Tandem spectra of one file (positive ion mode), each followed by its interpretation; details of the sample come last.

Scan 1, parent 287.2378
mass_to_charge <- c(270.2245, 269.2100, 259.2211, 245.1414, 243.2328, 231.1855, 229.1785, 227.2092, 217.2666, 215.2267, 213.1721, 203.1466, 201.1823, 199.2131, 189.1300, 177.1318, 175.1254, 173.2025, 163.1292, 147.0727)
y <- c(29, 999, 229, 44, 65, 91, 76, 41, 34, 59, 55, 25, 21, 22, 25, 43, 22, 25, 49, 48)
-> Tentative composition C20H31O+. A better scan would help confirm this. Some main peaks are unassigned, so the spectrum may be mixed. RT = 7.6 min

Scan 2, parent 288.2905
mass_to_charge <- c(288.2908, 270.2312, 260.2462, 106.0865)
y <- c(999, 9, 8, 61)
annotation <- c("C17H38NO2+ precursor", NA, NA, "C4H12NO2+")
-> Ion formula C17H38NO2+; adduct and structure open. Confidence 1.00. RT = 7.4 min.
Possible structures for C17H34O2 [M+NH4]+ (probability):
  Methyl hexadecanoate, CCCCCCCCCCCCCCCC(=O)OC 0.30
  FA 17:0, CCCCCCCCCCCCCCCCC(=O)O 0.10
  something else 0.60

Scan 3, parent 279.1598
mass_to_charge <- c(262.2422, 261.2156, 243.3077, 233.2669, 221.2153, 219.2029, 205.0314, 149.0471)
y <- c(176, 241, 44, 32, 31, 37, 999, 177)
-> Ion formula C16H23O4+; adduct and structure open. A better scan would help confirm this. Some main peaks are unassigned, so the spectrum may be mixed. RT = 7.4 min

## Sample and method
Instrument: LTQ Velos ETD
Method: lipidomics LC-MS/MS positive mode
Run type: pooled QC
Dataset: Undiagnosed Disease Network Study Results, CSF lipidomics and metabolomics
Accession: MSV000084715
